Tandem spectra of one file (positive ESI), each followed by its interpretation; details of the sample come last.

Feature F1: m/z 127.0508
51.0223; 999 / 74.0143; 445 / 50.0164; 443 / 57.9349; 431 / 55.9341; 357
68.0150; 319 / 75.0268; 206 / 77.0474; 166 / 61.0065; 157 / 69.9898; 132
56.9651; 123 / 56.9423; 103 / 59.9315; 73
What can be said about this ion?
C5H7N2O2+; most likely C5H6N2O2 as [M+H]+. No structure assigned. Some main peaks are unassigned, so the spectrum may be mixed. It comes off at 0.5 min.

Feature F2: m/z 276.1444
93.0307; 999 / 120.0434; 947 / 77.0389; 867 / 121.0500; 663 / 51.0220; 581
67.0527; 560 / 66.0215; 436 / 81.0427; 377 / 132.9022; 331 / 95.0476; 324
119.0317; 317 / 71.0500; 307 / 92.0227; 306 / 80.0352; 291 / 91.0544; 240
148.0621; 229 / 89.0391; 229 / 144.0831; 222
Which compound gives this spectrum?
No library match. No confident formula. Small ions: 91.0544 C7H7+, 89.0391 C7H5+, 77.0389 C6H5+, 71.0500 C4H7O+. Commonly read as 91.0544 (benzyl or tropylium), though other structures fit. It comes off at 0.7 min.

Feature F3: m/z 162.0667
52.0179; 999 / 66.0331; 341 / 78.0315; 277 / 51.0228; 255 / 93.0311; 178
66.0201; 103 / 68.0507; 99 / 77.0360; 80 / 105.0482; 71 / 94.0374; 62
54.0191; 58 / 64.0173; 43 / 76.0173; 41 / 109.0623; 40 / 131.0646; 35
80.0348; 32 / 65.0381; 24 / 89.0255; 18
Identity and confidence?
C8H8N3O+; most likely C8H7N3O as [M+H]+. No structure assigned. This scan alone may not settle the call. Confidence 0.78. It comes off at 0.8 min.
Assigned peaks: m/z 68.0507 C4H6N+ (loss of C4H2N2O); m/z 66.0331 C4H4N+ (loss of C4H4N2O); m/z 64.0173 C4H2N+ (loss of C4H6N2O); m/z 52.0179 C3H2N+ (loss of C5H6N2O); m/z 51.0228 C4H3+ (loss of C4H5N3O)

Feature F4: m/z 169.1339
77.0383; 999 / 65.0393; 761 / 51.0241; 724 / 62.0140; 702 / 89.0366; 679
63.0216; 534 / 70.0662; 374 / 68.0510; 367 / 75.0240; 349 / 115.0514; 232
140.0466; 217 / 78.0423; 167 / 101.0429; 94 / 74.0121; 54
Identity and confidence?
Tentative composition C9H17N2O+. This ion alone may not settle the call. Confidence 0.65. It comes off at 1.0 min.
Assigned peaks: m/z 77.0383 C6H5+ (loss of C3H12N2O); m/z 70.0662 C4H8N+ (loss of C5H9NO); m/z 65.0393 C5H5+ (loss of C4H12N2O); m/z 63.0216 C5H3+ (loss of C4H14N2O); m/z 51.0241 C4H3+ (loss of C5H14N2O)

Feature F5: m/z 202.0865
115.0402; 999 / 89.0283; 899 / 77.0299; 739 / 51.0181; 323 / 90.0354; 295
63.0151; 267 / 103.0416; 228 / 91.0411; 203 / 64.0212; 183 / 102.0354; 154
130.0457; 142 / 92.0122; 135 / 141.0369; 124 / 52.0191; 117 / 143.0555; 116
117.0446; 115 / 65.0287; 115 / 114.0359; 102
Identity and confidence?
Tentative composition C12H12NO2+. This scan alone may not settle the call. Some main peaks are unassigned, so the spectrum may be mixed. It comes off at 1.2 min.

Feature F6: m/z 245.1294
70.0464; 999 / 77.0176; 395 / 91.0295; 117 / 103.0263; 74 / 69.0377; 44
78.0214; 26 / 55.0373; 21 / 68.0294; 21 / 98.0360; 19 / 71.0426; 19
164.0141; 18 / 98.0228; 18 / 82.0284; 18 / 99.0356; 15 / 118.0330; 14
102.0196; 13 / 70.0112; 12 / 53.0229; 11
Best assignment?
Tentative composition C14H17N2O2+. This scan alone may not settle the call. Some main peaks are unassigned, so the spectrum may be mixed. It comes off at 1.3 min.

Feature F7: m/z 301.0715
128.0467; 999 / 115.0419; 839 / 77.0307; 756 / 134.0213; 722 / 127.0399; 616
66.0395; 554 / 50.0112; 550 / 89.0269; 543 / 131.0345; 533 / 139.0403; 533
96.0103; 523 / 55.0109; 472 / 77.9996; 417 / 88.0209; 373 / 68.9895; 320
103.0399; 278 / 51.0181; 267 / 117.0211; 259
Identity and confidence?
The ion is C16H13O6+. This scan alone may not settle the call. Some main peaks are unassigned, so the spectrum may be mixed. It comes off at 1.3 min.

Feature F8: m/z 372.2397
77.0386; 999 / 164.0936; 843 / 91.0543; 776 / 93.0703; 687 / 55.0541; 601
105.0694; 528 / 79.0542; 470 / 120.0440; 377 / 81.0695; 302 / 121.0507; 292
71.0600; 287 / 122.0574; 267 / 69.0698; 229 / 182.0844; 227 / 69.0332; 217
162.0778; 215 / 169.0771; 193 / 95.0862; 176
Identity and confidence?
Tentative composition C25H30N3+. The call may need more than this one scan. Confidence 0.59. It comes off at 1.4 min.
Candidates, with the chance of each: 0.48 Gentian violet cation, CN(C)c1ccc(C(=C2C=CC(=[N+](C)C)C=C2)c2ccc(N(C)C)cc2)cc1 as [M]+; 0.03 methylrosaniline, CN(C)c1ccc(C(O)(c2ccc(N(C)C)cc2)c2ccc(N(C)C)cc2)cc1 as [M+H-H2O]+; 0.49 not listed
Assigned peaks: m/z 169.0771 C11H9N2+; m/z 105.0694 C8H9+; m/z 95.0862 C7H11+; m/z 93.0703 C7H9+; m/z 91.0543 C7H7+; m/z 81.0695 C6H9+; m/z 79.0542 C6H7+; m/z 77.0386 C6H5+; m/z 71.0600 C3H7N2+; m/z 69.0698 C5H9+; m/z 55.0541 C4H7+

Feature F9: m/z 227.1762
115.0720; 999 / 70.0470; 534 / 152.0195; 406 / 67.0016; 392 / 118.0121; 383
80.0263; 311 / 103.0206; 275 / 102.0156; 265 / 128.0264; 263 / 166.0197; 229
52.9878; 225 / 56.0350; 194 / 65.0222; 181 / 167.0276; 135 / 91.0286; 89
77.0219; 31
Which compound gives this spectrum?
Tentative composition C12H23N2O2+. This scan alone may not settle the call. Some main peaks are unassigned, so the spectrum may be mixed. It comes off at 1.5 min.

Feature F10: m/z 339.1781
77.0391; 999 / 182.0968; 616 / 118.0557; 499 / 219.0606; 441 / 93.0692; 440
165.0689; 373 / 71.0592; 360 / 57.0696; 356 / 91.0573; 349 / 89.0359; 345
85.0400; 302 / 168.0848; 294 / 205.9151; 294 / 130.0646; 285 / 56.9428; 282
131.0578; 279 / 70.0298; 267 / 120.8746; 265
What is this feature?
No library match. No confident formula. Small ions: 85.0400 C3H5N2O+, 77.0391 C6H5+, 71.0592 C3H7N2+, 70.0298 C3H4NO+, 57.0696 C4H9+. It comes off at 1.5 min.

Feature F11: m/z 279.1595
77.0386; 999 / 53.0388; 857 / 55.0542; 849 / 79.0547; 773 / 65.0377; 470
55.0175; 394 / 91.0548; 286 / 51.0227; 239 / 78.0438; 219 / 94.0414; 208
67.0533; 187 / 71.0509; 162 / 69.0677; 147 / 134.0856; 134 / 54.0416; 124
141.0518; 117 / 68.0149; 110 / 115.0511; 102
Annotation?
Tentative composition C16H23O4+. Confidence 0.57. It comes off at 1.6 min.
Assigned peaks: m/z 91.0548 C7H7+ (loss of C9H16O4); m/z 79.0547 C6H7+; m/z 77.0386 C6H5+; m/z 67.0533 C5H7+; m/z 65.0377 C5H5+; m/z 55.0542 C4H7+; m/z 55.0175 C3H3O+; m/z 53.0388 C4H5+; m/z 51.0227 C4H3+

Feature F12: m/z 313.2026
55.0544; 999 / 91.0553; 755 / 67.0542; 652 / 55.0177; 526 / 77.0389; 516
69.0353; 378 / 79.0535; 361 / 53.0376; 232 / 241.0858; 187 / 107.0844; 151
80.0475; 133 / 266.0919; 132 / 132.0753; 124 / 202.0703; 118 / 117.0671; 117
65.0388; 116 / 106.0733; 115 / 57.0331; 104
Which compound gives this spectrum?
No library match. Tentative formulas, best first: C16H30N2O2P+ (score 0.25, explains 66%). Small ions: 77.0389 C6H5+, 67.0542 C5H7+, 65.0388 C5H5+, 57.0331 C3H5O+, 55.0544 C4H7+, 55.0177 C3H3O+. It comes off at 1.7 min.

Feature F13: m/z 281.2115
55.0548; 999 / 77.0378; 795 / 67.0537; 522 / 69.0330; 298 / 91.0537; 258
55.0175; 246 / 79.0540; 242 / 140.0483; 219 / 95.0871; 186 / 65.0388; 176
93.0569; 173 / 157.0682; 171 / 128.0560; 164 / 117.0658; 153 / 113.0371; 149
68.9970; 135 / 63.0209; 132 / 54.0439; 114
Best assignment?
Tentative composition C17H29O3+. This scan alone may not settle the call. Confidence 0.65. It comes off at 1.8 min.
Assigned peaks: m/z 113.0371 C9H5+ (loss of C8H24O3); m/z 91.0537 C7H7+ (loss of C10H22O3); m/z 79.0540 C6H7+; m/z 77.0378 C6H5+; m/z 69.0330 C4H5O+; m/z 68.9970 C3HO2+; m/z 67.0537 C5H7+; m/z 65.0388 C5H5+; m/z 55.0548 C4H7+; m/z 55.0175 C3H3O+

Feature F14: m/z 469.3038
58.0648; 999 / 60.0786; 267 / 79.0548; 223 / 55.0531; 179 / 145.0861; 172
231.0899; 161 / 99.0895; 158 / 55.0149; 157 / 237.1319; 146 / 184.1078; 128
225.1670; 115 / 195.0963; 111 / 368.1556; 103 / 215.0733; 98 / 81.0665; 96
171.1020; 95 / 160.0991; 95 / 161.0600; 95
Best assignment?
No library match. No confident formula. Small ions: 79.0548 C6H7+, 58.0648 C3H8N+, 55.0531 C4H7+. It comes off at 2.3 min.

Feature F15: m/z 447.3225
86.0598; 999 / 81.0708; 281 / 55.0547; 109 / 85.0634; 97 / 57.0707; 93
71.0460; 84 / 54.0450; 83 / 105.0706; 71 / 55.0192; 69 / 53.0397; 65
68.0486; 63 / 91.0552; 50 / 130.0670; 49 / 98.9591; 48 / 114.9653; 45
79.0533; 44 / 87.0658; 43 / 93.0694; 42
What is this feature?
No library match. No confident formula. Small ions: 86.0598 C4H8NO+, 81.0708 C6H9+, 57.0707 C4H9+, 55.0547 C4H7+, 55.0192 C3H3O+, 53.0397 C4H5+. It comes off at 2.3 min.

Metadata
Species: Antarctic bacteria
Acquired on: Agilent QTOF
Preparation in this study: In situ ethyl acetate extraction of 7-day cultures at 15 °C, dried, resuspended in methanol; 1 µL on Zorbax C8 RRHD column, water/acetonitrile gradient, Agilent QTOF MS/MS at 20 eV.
Sample metadata: medium: IMA
Dataset: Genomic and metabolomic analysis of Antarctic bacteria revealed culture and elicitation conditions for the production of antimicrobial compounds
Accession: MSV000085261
